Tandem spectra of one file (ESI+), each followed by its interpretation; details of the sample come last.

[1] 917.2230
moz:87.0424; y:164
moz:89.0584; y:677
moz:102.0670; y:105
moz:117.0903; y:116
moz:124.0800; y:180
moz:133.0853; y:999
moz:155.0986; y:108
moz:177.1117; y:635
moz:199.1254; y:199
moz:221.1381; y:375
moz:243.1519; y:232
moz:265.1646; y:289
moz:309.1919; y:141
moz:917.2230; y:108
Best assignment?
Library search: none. No confident formula. Fragments with one fitting formula: 117.0903 C6H13O2+. tR 253 s.

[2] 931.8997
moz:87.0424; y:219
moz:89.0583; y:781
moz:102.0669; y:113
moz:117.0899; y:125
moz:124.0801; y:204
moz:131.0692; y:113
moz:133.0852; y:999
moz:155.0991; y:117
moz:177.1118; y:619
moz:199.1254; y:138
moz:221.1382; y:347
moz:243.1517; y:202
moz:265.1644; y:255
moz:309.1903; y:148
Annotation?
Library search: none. No confident formula. tR 253 s.

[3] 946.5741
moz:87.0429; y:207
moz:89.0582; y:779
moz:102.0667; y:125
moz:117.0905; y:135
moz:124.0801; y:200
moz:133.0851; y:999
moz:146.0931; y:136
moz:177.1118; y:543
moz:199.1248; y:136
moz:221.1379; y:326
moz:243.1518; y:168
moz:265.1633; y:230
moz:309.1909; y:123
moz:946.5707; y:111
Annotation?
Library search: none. No confident formula. Fragments with one fitting formula: 117.0905 C6H13O2+. tR 254 s.

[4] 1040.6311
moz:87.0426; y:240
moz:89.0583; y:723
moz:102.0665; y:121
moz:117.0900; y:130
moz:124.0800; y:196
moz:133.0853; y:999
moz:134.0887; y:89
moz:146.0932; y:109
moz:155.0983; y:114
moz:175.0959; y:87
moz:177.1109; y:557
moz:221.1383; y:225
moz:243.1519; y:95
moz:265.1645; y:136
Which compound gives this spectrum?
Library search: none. No confident formula. tR 268 s.

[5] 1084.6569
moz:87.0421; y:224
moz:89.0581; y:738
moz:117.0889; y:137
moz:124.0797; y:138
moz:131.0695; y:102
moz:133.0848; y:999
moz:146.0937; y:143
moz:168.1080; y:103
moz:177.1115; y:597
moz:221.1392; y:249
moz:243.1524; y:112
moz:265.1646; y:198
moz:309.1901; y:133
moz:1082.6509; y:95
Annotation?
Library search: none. No confident formula. Fragments with one fitting formula: 131.0695 C6H11O3+. tR 269 s.

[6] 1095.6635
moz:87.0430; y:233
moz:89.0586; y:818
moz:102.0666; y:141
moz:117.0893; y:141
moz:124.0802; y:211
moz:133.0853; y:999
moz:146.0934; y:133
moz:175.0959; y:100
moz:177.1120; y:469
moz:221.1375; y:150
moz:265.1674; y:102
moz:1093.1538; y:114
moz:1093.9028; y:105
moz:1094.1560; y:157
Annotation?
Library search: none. No confident formula. tR 269 s.

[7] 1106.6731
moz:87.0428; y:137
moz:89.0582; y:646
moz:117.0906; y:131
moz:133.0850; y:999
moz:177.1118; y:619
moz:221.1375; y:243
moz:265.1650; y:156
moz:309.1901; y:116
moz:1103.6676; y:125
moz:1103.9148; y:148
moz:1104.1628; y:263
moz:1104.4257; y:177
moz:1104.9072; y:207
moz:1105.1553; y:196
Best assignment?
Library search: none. No confident formula. Fragments with one fitting formula: 117.0906 C6H13O2+. tR 270 s.

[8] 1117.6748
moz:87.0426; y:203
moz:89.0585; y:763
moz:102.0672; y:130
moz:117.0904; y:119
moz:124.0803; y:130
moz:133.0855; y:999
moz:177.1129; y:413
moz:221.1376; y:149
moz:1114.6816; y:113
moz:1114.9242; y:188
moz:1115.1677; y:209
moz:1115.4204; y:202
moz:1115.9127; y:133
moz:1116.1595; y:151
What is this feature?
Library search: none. No confident formula. Fragments with one fitting formula: 117.0904 C6H13O2+. tR 270 s.

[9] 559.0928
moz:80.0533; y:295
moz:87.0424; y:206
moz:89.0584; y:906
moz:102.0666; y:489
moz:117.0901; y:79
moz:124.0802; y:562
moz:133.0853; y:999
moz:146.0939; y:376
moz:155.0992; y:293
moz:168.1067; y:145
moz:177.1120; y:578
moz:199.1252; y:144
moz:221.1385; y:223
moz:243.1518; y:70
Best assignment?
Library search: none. No confident formula. Fragments with one fitting formula: 117.0901 C6H13O2+. tR 270 s.

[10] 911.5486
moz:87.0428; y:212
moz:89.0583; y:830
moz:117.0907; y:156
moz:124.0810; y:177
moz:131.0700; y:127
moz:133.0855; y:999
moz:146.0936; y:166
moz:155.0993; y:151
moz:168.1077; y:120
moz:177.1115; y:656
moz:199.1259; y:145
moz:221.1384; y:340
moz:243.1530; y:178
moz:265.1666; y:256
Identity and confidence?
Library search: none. No confident formula. Fragments with one fitting formula: 131.0700 C6H11O3+, 117.0907 C6H13O2+. tR 271 s.

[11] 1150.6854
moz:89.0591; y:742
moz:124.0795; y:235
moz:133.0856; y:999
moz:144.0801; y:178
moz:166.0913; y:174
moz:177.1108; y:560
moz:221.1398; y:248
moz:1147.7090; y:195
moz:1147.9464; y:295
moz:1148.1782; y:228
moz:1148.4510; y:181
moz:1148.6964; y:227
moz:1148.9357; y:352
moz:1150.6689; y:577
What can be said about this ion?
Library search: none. No confident formula. Fragments with one fitting formula: 144.0801 C10H10N+, 89.0591 C4H9O2+. Often a marker: 89.0591 (polyethylene glycol unit); isomers are possible. tR 271 s.

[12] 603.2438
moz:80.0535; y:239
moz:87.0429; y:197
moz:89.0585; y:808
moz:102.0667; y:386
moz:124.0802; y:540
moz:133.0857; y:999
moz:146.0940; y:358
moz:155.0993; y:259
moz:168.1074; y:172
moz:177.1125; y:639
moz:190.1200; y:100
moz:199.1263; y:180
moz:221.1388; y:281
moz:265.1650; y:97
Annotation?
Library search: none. No confident formula. tR 272 s.

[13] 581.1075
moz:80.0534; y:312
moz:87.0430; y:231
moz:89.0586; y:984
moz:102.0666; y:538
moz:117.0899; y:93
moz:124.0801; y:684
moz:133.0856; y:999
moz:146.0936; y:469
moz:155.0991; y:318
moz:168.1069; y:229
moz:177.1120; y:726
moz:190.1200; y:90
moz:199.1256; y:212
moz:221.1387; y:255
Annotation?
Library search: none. No confident formula. tR 272 s.

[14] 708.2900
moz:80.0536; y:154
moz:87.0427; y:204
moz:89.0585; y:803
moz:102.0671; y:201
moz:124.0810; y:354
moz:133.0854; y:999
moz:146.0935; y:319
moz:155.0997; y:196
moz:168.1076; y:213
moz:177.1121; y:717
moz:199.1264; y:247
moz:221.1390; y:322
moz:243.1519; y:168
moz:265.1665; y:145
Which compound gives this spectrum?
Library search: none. No confident formula. tR 273 s.

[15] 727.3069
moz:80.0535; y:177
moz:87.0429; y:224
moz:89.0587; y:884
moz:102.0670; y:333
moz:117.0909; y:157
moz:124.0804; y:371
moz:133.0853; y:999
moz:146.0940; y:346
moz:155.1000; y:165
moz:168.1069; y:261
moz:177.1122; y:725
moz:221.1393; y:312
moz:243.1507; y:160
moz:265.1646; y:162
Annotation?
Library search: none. No confident formula. Fragments with one fitting formula: 117.0909 C6H13O2+. tR 274 s.

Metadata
Species: Homo sapiens
Acquired on: maXis
Preparation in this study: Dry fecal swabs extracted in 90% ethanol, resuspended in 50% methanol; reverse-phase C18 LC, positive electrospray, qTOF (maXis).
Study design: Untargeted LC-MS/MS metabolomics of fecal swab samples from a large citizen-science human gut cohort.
Clinical group: unhealthy (not otherwise specified)
Material: feces
Extract: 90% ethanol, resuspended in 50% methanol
Study: AmericanGut3K dataset
Tags: Fecal
